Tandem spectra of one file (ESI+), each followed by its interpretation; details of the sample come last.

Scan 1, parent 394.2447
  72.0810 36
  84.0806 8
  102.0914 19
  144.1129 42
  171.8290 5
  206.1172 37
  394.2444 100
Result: Tentative formulas, best first: C19H32N5O4+, score 0.54. The first would be C19H31N5O4 as [M+H]+. Under C19H32N5O4+: peaks explained: 206.1172 C12H16NO2+, 144.1129 C6H14N3O+, 102.0914 C5H12NO+, 84.0806 C5H10N+, 72.0810 C4H10N+. Observed at 115 s.

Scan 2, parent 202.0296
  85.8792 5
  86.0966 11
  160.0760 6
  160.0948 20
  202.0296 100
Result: The ion is C9H9NNaOS+. This ion alone may not settle the call. Observed at 148 s.

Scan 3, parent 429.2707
  70.0654 13 "C4H8N+"
  72.0810 100 "C4H10N+"
  115.0865 80 "C5H11N2O+"
  116.0705 23 "C5H10NO2+"
  133.0971 28 "C5H13N2O2+"
  152.1072 8 "C9H14NO+"
  155.1178 7 "C8H15N2O+"
  169.1337 11 "C9H17N2O+"
  180.1016 7 "C10H14NO2+"
  198.1125 22 "C10H16NO3+"
  214.1550 24 "C10H20N3O2+"
  232.1658 10 "C10H22N3O3+ (C10H15NO3 lost)"
  297.1826 5
  429.2702 13 "C20H37N4O6+ precursor"
Result: Ion C20H37N4O6+, likely [M+H]+ of C20H36N4O6; structure open. Likely class: Carboxylic acids and derivatives. Observed at 151 s.

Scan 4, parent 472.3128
  52.0359 3
  70.0655 11 "C4H8N+"
  86.0965 55 "C5H12N+"
  100.1120 100 "C6H14N+"
  103.1114 3
  115.0866 54 "C5H11N2O+"
  134.0198 3
  157.1577 3
  228.1341 20 "C10H18N3O3+"
  245.1864 10 "C12H25N2O3+"
  341.2192 7 "C16H29N4O4+ (C6H13NO2 lost)"
  355.2350 19
Result: Ion formula probably C22H42N5O6+. This scan alone may not settle the call. Observed at 152 s.

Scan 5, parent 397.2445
  70.0654 63 "C4H8N+"
  91.1077 5
  98.0602 9 "C5H8NO+"
  100.1121 68 "C6H14N+"
  112.0758 100 "C6H10NO+"
  115.0863 13 "C5H11N2O+"
  157.0975 46 "C7H13N2O2+"
  270.1454 25 "C12H20N3O4+ (C7H13NO lost)"
  303.9271 7
  335.4089 6
Result: Ion formula probably C19H33N4O5+. Likely class: Carboxylic acids and derivatives. Observed at 153 s.

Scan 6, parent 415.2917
  60.0447 2
  70.0654 30 "C4H8N+"
  72.0447 5 "C3H6NO+"
  89.0599 3
  100.1121 27 "C6H14N+"
  112.0757 57 "C6H10NO+"
  128.1070 100 "C7H14NO+"
  156.1019 67 "C8H14NO2+"
  243.7234 2
  256.2027 6 "C13H26N3O2+ (C7H13NO3 lost)"
  259.2029 13
  284.1971 26 "C14H26N3O3+ (C6H13NO2 lost)"
  354.1779 9
  366.2768 3
Result: Ion C20H39N4O5+, likely [M+H]+ of C20H38N4O5; structure open. This scan alone may not settle the call. Observed at 160 s.

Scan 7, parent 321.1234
  118.0649 8 "C8H8N+"
  130.0652 5 "C9H8N+ (C10H9NO3 lost)"
  144.0443 5 "C9H6NO+ (C10H11NO2 lost)"
  158.0601 100 "C10H8NO+ (C9H9NO2 lost)"
  186.0548 36 "C11H8NO2+ (C8H9NO lost)"
  204.0651 16 "C11H10NO3+ (C8H7N lost)"
  248.0938 3
  277.0770 37
  321.1197 7 "C19H17N2O3+ precursor"
Result: Ion C19H17N2O3+, likely [M+H]+ of C19H16N2O3; structure open. Observed at 170 s.

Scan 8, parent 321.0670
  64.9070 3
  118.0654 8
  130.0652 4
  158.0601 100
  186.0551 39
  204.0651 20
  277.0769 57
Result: Neutral losses: CO2 to 277.0769. Low-mass fragments fit 118.0654 C8H8N+. Tentative formulas, best first: C12H18ClN2O4S+, score 0.10. Observed at 172 s.

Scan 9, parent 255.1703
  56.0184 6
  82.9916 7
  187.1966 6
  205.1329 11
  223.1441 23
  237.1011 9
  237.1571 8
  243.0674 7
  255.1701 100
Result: Ion formula probably C13H23N2O3+. Observed at 174 s.

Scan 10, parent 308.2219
  56.9627 3
  60.0283 3
  77.8826 3
  91.8695 4
  95.0492 11 "C6H7O+"
  202.0069 4
  215.1244 4
  223.1337 10 "C13H19O3+ (C5H11N lost)"
  235.2288 5
  272.2010 15 "C18H26NO+ (2 H2O lost)"
  290.2116 63 "C18H28NO2+ (H2O lost)"
  308.2219 100 "C18H30NO3+ precursor"
Result: Ion C18H30NO3+, likely [M+H]+ of C18H29NO3; structure open. Observed at 185 s.
Ranked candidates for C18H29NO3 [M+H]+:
- 1-hydroxy-12-(5-hydroxy-6-methylpyridin-2-yl)dodecan-6-one, Cc1nc(CCCCCCC(=O)CCCCCO)ccc1O: 16%
- not listed: 84%

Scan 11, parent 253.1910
  116.1356 1
  123.0914 1 "C7H11N2+ (C7H14O2 lost)"
  181.9840 1
  196.8915 1
  206.1533 2 "C13H20NO+ (CH5NO lost)"
  207.1574 13
  235.1522 12
  235.1803 34 "C14H23N2O+ (H2O lost)"
  253.1909 100 "C14H25N2O2+ precursor"
Result: Ion formula probably C14H25N2O2+. Observed at 186 s.

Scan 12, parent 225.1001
  82.0268 28 "C2H5NNaO+ (C10H9N lost)"
  91.8914 6
  166.0630 18 "C10H9NNa+ (C2H5NO lost)"
  225.0996 100 "C12H14N2NaO+ precursor"
Result: Ion C12H14N2NaO+, likely [M+Na]+ of C12H14N2O; structure open. Observed at 191 s.

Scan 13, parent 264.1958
  121.0884 2
  146.0599 1
  147.0634 1
  184.9164 1
  217.0765 1
  218.0796 9
  218.1898 1 "C15H24N+ (CH2O2 lost)"
  220.0949 6
  236.0896 2
  240.7895 1
  246.0740 6
  246.0959 2
  246.1854 28 "C16H24NO+ (H2O lost)"
  264.1958 100 "C16H26NO2+ precursor"
Result: Ion C16H26NO2+, likely [M+H]+ of C16H25NO2; structure open. Observed at 202 s.
Ranked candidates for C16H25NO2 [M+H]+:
- Fawcettimine, CC1CC2CC(=O)C3CCCN4CCCC23C4(O)C1: 18%
- Lycodoline, CC1CC2CC(=O)C3CCCN4CCCC2(O)C34C1: 10%
- Flabelliformine (Clavatine), CC1CC2CC(=O)C3(O)CCCN4CCCC2C43C1: 5%
- not listed: 67%

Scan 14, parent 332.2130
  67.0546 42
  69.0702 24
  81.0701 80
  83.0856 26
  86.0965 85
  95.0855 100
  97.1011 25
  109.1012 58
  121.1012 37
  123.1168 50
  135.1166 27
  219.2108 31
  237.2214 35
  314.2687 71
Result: Low-mass fragments fit 135.1166 C10H15+, 123.1168 C9H15+, 109.1012 C8H13+, 97.1011 C7H13+, 95.0855 C7H11+, 86.0965 C5H12N+, 83.0856 C6H11+, 81.0701 C6H9+, 69.0702 C5H9+, 67.0546 C5H7+. Commonly read as 86.0965 (leucine or isoleucine immonium), though other structures fit. Observed at 202 s.

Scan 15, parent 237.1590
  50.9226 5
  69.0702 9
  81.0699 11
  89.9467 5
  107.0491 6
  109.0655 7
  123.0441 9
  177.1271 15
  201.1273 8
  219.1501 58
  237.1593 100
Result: Low-mass fragments fit 123.0441 C7H7O2+, 107.0491 C7H7O+, 81.0699 C6H9+, 69.0702 C5H9+. Observed at 203 s.

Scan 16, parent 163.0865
  95.0493 2
  105.0335 100 "C7H5O+ (C2H6N2 lost)"
  116.9663 3
  139.9822 6
  148.0631 3
  163.0866 73 "C9H11N2O+ precursor"
Result: Ion C9H11N2O+, likely [M+H]+ of C9H10N2O; structure open. Observed at 203 s.

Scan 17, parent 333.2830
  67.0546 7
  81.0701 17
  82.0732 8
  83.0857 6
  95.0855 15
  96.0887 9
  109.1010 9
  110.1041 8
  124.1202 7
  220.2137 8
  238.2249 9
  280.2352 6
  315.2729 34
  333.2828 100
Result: The ion is C18H38NO4+. What was isolated is the M+1 isotope of that ion. Observed at 204 s.

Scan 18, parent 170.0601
  115.0542 13 "C9H7+ (C2HNO lost)"
  142.0651 17 "C10H8N+ (CO lost)"
  170.0600 100 "C11H8NO+ precursor"
Result: The ion is C11H8NO+. Observed at 220 s.
Ranked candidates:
- 3-amino-2-naphthoic acid, Nc1cc2ccccc2cc1C(=O)O as [M+H-H2O]+: 13%
- Indoleacrylic acid, O=C(O)C=Cc1c[nH]c2ccccc12 as [M+H-H2O]+: 4%
- pyrrolo[1,2-a]indol-4-one, O=C1c2ccccc2-n2cccc21 as [M+H]+: 4%
- 2H-indeno[1,2-c]pyrrol-4-one, O=C1c2ccccc2-c2c[nH]cc21 as [M+H]+: 3%
- 1H-indeno[1,2-b]pyrrol-4-one, O=C1c2ccccc2-c2[nH]ccc21 as [M+H]+: 3%
- not listed: 73%

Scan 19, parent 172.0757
  55.0184 69 "C3H3O+ (C8H7N lost)"
  125.9611 7
  130.0652 91 "C9H8N+ (C2H2O lost)"
  130.9664 5
  144.0807 3
  148.9772 19
  154.0650 8 "C11H8N+ (H2O lost)"
  154.1220 3
  172.0757 100 "C11H10NO+ precursor"
Result: Tentatively Indole-3-propionic acid, O=C(O)CCc1c[nH]c2ccccc12 (C11H11NO2, [M+H-H2O]+). Likely class: Indoles and derivatives. Observed at 227 s.
Ranked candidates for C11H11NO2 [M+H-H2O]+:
- Indole-3-propionic acid, O=C(O)CCc1c[nH]c2ccccc12: 54%
- not listed: 46%

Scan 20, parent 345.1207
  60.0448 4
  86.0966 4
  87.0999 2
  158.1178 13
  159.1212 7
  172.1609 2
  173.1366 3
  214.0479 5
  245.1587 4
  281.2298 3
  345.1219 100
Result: Low-mass fragments fit 158.1178 C8H16NO2+, 86.0966 C5H12N+, 60.0448 C2H6NO+. Commonly read as 86.0966 (leucine or isoleucine immonium), though other structures fit. Observed at 230 s.

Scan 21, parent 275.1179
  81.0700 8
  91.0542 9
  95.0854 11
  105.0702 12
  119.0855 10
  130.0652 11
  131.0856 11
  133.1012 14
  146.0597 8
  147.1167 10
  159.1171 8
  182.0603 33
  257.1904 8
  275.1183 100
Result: Tentative formulas, best first: C18H15N2O+, score 0.66. The first would be C18H14N2O as [M+H]+. Under C18H15N2O+: main product ions: 182.0603 C12H8NO+, 146.0597 C9H8NO+, 131.0856 C10H11+, 130.0652 C9H8N+, 105.0702 C8H9+, 91.0542 C7H7+, 81.0700 C6H9+. Observed at 233 s.

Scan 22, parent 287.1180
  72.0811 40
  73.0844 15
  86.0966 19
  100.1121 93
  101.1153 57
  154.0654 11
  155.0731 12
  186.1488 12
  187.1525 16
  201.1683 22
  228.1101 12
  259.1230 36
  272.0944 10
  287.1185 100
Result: The ion is C19H15N2O+. This ion alone may not settle the call. Observed at 233 s.

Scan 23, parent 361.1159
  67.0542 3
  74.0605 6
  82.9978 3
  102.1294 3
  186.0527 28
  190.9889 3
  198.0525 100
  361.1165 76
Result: Tentative formulas, best first: C14H22N2O7P+, score 0.64. The first would be C14H21N2O7P as [M+H]+. Under C14H22N2O7P+: fragment formulas: 198.0525 C5H13NO5P+, 186.0527 C4H13NO5P+, 74.0605 C3H8NO+. Observed at 236 s.

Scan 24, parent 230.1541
  57.0706 1 "C4H9+ (C11H11NO lost)"
  60.0812 3 "C3H10N+ (C12H10O lost)"
  65.0206 1
  69.0702 2 "C5H9+ (C10H11NO lost)"
  91.0545 3 "C7H7+ (C8H13NO lost)"
  104.8887 1
  107.9724 1
  124.0755 17 "C7H10NO+ (C8H10 lost)"
  127.0328 6
  138.0912 3 "C8H12NO+ (C7H8 lost)"
  139.0994 11
  186.1064 4
  212.1077 4
  230.1547 100 "C15H20NO+ precursor"
Result: Ion C15H20NO+, likely [M+H]+ of C15H19NO; structure open. Observed at 241 s.

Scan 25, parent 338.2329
  70.0654 3
  206.1183 3
  288.1962 20 "C18H26NO2+ (CH6O2 lost)"
  306.2065 100 "C18H28NO3+ (CH4O lost)"
  320.2410 15
  338.2304 3 "C19H32NO4+ precursor"
Result: Tentatively CCCCCC(O)C=Cc1ocnc1CCCCCCC(=O)OC (C19H31NO4, [M+H]+). Observed at 242 s.
Ranked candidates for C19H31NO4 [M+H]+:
- CCCCCC(O)C=Cc1ocnc1CCCCCCC(=O)OC: 50%
- not listed: 50%

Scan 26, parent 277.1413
  67.0547 9 "C5H7+"
  69.0701 5 "C5H9+"
  79.0546 8 "C6H7+ (C8H15NaO4 lost)"
  81.0700 14 "C6H9+ (C8H13NaO4 lost)"
  93.0700 14 "C7H9+ (C7H13NaO4 lost)"
  95.0856 14 "C7H11+ (C7H11NaO4 lost)"
  105.0699 5 "C8H9+ (C6H13NaO4 lost)"
  107.0856 14 "C8H11+ (C6H11NaO4 lost)"
  109.1012 6 "C8H13+ (C6H9NaO4 lost)"
  119.0856 6 "C9H11+ (C5H11NaO4 lost)"
  121.1010 12
  135.1170 15 "C10H15+ (C4H7NaO4 lost)"
  149.1325 9 "C11H17+ (C3H5NaO4 lost)"
  277.1411 100 "C14H22NaO4+ precursor"
Result: Ion C14H22NaO4+, likely [M+Na]+ of C14H22O4; structure open. Observed at 242 s.

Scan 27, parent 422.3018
  67.0546 2 "C5H7+"
  95.0605 29 "C5H7N2+"
  97.1014 3 "C7H13+"
  109.1016 2 "C8H13+"
  112.0872 9 "C5H10N3+"
  113.0712 10 "C5H9N2O+"
  121.0649 3 "C8H9O+"
  125.0961 3 "C8H13O+"
  136.0869 11 "C7H10N3+"
  154.0975 35 "C7H12N3O+"
  363.2649 14 "C21H35N2O3+ (C2H5NO lost)"
  380.2913 5 "C21H38N3O3+ (C2H2O lost)"
  404.2897 3 "C23H38N3O3+ (H2O lost)"
  422.3014 100 "C23H40N3O4+ precursor"
Result: Ion C23H40N3O4+, likely [M+H]+ of C23H39N3O4; structure open. Observed at 245 s.

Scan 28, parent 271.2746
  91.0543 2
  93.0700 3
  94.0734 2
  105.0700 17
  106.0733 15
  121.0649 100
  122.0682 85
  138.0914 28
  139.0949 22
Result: Ion formula probably C16H35N2O+. This scan alone may not settle the call. Observed at 250 s.

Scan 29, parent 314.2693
  67.0546 19 "C5H7+"
  69.0703 14 "C5H9+"
  81.0701 41 "C6H9+"
  83.0857 12 "C6H11+"
  93.0700 9 "C7H9+"
  95.0856 36 "C7H11+"
  97.1012 8 "C7H13+"
  107.0855 11 "C8H11+"
  109.1012 23 "C8H13+"
  121.1012 13
  123.1170 15 "C9H15+ (C9H21NO3 lost)"
  135.1168 11 "C10H15+ (C8H21NO3 lost)"
  219.2111 9 "C16H27+ (C2H9NO3 lost)"
  314.2690 100 "C18H36NO3+ precursor"
Result: A weak lead: FA 18:2;O, C18H32O3, [M+NH4]+. Observed at 252 s.

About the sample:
Source given for the study: environmental samples
Acquired on: Q Exactive
Run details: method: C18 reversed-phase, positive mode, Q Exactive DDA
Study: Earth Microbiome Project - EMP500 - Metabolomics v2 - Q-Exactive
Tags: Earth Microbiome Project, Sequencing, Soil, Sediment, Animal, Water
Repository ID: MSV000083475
